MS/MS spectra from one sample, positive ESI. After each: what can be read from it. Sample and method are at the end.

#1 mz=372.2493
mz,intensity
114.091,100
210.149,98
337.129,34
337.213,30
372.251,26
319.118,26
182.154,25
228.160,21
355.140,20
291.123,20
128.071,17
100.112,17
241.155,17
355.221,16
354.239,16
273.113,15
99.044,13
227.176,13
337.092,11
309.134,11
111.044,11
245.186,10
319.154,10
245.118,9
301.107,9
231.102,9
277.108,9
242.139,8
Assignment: C18H34N3O5+; most likely C18H33N3O5 as [M+H]+. No structure assigned. Confidence 0.81. Observed at 3.7 min.
Peak formulas, by exact mass: 99.044: C5H7O2+ | 100.112: C6H14N+ | 111.044: C6H7O2+ | 114.091: C6H12NO+ | 128.071: C6H10NO2+ | 182.154: C11H20NO+ | 210.149: C12H20NO2+ | 227.176: C12H23N2O2+ | 228.160: C12H22NO3+ | 241.155: C12H21N2O3+ | 242.139: C12H20NO4+ | 245.186: C12H25N2O3+ | 337.213: C18H29N2O4+ (loss of H2O + NH3) | 354.239: C18H32N3O4+ (loss of H2O) | 372.251: precursor

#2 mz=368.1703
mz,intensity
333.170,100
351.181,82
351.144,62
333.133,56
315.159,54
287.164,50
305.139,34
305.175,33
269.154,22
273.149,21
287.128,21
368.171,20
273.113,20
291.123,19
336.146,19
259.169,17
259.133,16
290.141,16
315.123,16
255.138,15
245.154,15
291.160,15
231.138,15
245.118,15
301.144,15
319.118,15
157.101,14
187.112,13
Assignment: C18H26NO7+; most likely C18H22O7 as [M+NH4]+. No structure assigned. Confidence 0.94. Observed at 6.5 min.
Peak formulas, by exact mass: 157.101: C12H13+ | 187.112: C13H15O+ | 231.138: C15H19O2+ | 245.118: C15H17O3+ | 245.154: C16H21O2+ | 255.138: C17H19O2+ | 259.133: C16H19O3+ | 259.169: C17H23O2+ | 273.113: C16H17O4+ (loss of C2H9NO3) | 273.149: C17H21O3+ (loss of CH5NO4) | 287.128: C17H19O4+ (loss of CH7NO3) | 291.123: C16H19O5+ (loss of C2H7NO2) | 291.160: C17H23O4+ (loss of CH3NO3) | 305.139: C17H21O5+ (loss of CH5NO2) | 315.123: C18H19O5+ (loss of 2 H2O + NH3) | 319.118: C17H19O6+ (loss of CH7NO) | 333.133: C18H21O6+ (loss of H2O + NH3) | 351.144: C18H23O7+ (loss of NH3) | 368.171: precursor

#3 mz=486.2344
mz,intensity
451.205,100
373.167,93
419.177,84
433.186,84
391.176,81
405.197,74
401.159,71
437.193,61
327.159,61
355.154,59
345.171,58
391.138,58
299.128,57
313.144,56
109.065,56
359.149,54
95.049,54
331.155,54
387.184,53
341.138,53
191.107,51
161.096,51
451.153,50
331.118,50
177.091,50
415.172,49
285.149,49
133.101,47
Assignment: C23H36NO10+; most likely C23H32O10 as [M+NH4]+. No structure assigned. Confidence 0.93. Observed at 6.7 min.
Peak formulas, by exact mass: 95.049: C6H7O+ | 109.065: C7H9O+ | 133.101: C10H13+ | 161.096: C11H13O+ | 177.091: C11H13O2+ | 191.107: C12H15O2+ | 327.159: C20H23O4+ | 341.138: C20H21O5+ | 345.171: C20H25O5+ | 355.154: C21H23O5+ | 359.149: C20H23O6+ | 391.138: C20H23O8+ (loss of C3H13NO2) | 391.176: C21H27O7+ (loss of C2H9NO3) | 401.159: C22H25O7+ (loss of CH11NO3) | 433.186: C23H29O8+ (loss of 2 H2O + NH3)

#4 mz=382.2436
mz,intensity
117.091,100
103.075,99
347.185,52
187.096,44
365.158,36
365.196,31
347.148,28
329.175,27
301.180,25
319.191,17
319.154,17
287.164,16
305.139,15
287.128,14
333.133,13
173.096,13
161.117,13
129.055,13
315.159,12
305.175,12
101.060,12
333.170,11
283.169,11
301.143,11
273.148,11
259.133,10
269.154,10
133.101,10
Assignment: C17H36NO8+; most likely C17H32O8 as [M+NH4]+. No structure assigned. Some main peaks are unassigned, so the spectrum may be mixed. Observed at 7.6 min.

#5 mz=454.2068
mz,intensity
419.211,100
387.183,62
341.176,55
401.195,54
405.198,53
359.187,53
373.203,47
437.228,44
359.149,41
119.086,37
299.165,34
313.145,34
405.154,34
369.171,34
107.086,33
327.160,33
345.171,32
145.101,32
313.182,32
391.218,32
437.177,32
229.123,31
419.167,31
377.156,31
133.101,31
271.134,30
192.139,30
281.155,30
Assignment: The ion is C22H32NO9+. Confidence 0.91. Observed at 8.0 min.
Peak formulas, by exact mass: 107.086: C8H11+ | 119.086: C9H11+ | 133.101: C10H13+ | 145.101: C11H13+ | 192.139: C12H18NO+ | 229.123: C15H17O2+ | 281.155: C19H21O2+ | 299.165: C19H23O3+ | 327.160: C20H23O4+ | 345.171: C20H25O5+ | 359.149: C20H23O6+ (loss of C2H9NO3) | 405.154: C21H25O8+ (loss of CH7NO)

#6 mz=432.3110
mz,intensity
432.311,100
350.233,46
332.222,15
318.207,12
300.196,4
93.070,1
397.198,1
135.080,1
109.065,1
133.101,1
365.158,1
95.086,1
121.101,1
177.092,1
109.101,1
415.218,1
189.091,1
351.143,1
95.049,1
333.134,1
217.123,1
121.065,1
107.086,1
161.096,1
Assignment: C26H42NO4+; most likely C26H41NO4 as [M+H]+. No structure assigned. Confidence 0.84. Observed at 8.2 min.
Peak formulas, by exact mass: 300.196: C19H26NO2+ | 318.207: C19H28NO3+ | 332.222: C20H30NO3+ | 350.233: C20H32NO4+ (loss of C6H10) | 432.311: precursor

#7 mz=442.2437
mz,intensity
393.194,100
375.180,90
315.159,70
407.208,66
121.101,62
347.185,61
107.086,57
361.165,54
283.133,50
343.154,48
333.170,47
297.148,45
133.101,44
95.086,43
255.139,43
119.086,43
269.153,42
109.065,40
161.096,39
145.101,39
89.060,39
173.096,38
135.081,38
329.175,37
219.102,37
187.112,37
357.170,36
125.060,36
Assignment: C22H36NO8+; most likely C22H32O8 as [M+NH4]+. No structure assigned. Confidence 0.96. Observed at 9.1 min.
Peak formulas, by exact mass: 89.060: C4H9O2+ | 95.086: C7H11+ | 107.086: C8H11+ | 109.065: C7H9O+ | 119.086: C9H11+ | 121.101: C9H13+ | 125.060: C7H9O2+ | 133.101: C10H13+ | 135.081: C9H11O+ | 145.101: C11H13+ | 161.096: C11H13O+ | 173.096: C12H13O+ | 187.112: C13H15O+ | 219.102: C13H15O3+ | 297.148: C19H21O3+ | 315.159: C19H23O4+ | 329.175: C20H25O4+ | 333.170: C19H25O5+ | 343.154: C20H23O5+ (loss of C2H13NO3) | 347.185: C20H27O5+ (loss of C2H9NO3) | 357.170: C21H25O5+ (loss of CH11NO3) | 361.165: C20H25O6+ (loss of C2H11NO2) | 375.180: C21H27O6+ (loss of CH9NO2)

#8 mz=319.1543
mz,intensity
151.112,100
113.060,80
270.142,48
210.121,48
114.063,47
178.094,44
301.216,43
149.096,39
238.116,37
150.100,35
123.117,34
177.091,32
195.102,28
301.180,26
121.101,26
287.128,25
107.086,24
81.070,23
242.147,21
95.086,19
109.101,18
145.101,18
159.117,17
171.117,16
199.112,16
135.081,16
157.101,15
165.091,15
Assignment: The ion is C18H23O5+. A better scan would help confirm this. Confidence 0.98. Observed at 9.5 min.
Peak formulas, by exact mass: 81.070: C6H9+ | 95.086: C7H11+ | 107.086: C8H11+ | 109.101: C8H13+ | 113.060: C6H9O2+ | 121.101: C9H13+ | 123.117: C9H15+ | 135.081: C9H11O+ | 145.101: C11H13+ | 149.096: C10H13O+ | 151.112: C10H15O+ | 157.101: C12H13+ | 159.117: C12H15+ | 165.091: C10H13O2+ | 171.117: C13H15+ | 177.091: C11H13O2+ | 195.102: C11H15O3+ | 199.112: C14H15O+ | 287.128: C17H19O4+ (loss of CH4O)

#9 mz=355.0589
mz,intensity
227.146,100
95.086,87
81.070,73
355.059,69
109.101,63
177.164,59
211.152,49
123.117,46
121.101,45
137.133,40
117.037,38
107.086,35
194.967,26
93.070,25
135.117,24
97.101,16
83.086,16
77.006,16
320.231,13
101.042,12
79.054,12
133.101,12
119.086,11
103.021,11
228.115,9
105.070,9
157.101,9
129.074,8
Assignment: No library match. No formula scored well. Low-mass fragments fit 157.101 C12H13+, 137.133 C10H17+, 135.117 C10H15+, 133.101 C10H13+, 123.117 C9H15+, 121.101 C9H13+, 119.086 C9H11+, 109.101 C8H13+, 107.086 C8H11+, 105.070 C8H9+, 97.101 C7H13+, 95.086 C7H11+, 93.070 C7H9+, 83.086 C6H11+, 81.070 C6H9+, 79.054 C6H7+. Observed at 9.6 min.

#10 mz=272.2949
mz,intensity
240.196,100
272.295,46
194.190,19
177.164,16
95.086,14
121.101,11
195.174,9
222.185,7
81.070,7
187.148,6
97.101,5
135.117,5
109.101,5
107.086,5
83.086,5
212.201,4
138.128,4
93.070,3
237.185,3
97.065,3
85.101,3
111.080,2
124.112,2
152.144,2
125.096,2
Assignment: The ion is C17H38NO+. A better scan would help confirm this. Some main peaks are unassigned, so the spectrum may be mixed. Observed at 9.7 min.

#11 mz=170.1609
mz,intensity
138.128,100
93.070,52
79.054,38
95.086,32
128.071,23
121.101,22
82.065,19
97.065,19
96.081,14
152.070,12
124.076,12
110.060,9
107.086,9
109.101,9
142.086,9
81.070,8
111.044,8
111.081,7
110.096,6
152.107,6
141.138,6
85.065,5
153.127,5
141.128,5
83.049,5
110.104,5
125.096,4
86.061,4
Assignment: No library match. No formula scored well. Observed at 9.8 min.

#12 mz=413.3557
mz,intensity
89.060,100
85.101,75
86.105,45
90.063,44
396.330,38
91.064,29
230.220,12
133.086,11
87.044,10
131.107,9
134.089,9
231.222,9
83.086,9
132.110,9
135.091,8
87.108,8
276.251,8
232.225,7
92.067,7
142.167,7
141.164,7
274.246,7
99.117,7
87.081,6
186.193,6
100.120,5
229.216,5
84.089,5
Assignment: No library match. No formula scored well. Losses from the precursor: NH3 to 396.330. Low-mass fragments fit 141.164 C10H21+, 133.086 C6H13O3+, 131.107 C7H15O2+, 99.117 C7H15+, 89.060 C4H9O2+, 87.081 C5H11O+, 87.044 C4H7O2+, 85.101 C6H13+, 83.086 C6H11+. Observed at 10.7 min.

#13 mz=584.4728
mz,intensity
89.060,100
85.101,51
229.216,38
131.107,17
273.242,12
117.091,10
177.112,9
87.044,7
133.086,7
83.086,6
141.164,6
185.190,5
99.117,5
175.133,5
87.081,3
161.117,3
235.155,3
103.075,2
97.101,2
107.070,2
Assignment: Tentatively CCCCCCCCCCCCCCOCCOCCOCCOCCOCCOCCOCCOCCO or a related isomer (C30H62O9, [M+NH4]+). Confidence 0.51. Observed at 11.1 min.
Peak formulas, by exact mass: 83.086: C6H11+ | 85.101: C6H13+ | 87.044: C4H7O2+ | 89.060: C4H9O2+ | 99.117: C7H15+ | 117.091: C6H13O2+ | 131.107: C7H15O2+ | 133.086: C6H13O3+ | 141.164: C10H21+ | 175.133: C9H19O3+ | 177.112: C8H17O4+ | 185.190: C12H25O+ | 229.216: C14H29O2+ | 273.242: C16H33O3+

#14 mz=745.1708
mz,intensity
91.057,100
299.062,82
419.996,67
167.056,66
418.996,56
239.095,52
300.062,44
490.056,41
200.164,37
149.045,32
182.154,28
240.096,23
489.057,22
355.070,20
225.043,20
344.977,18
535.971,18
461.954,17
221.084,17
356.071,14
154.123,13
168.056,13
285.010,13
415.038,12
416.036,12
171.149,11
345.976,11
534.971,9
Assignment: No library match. No formula scored well. Low-mass fragments fit 171.149 C9H19N2O+, 154.123 C9H16NO+, 149.045 C5H9O5+. Observed at 12.3 min.

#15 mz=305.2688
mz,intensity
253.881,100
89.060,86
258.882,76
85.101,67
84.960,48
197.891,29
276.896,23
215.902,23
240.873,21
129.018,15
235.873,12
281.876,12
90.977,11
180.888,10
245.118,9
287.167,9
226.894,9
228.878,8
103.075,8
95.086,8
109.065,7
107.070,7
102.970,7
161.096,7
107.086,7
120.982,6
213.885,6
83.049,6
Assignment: Best ion formula, uncertain: C17H37O4+. The call may need more than this one scan. Some main peaks are unassigned, so the spectrum may be mixed. Observed at 13.2 min.

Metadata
Source given for the study: environmental samples
Instrument: Q Exactive
Study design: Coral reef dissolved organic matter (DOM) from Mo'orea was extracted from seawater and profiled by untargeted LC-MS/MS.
Method: Q Exactive LC-MS/MS, PPL extract
Material: seawater DOM (PPL extract)
Setting: coral reef, Mo'orea
Data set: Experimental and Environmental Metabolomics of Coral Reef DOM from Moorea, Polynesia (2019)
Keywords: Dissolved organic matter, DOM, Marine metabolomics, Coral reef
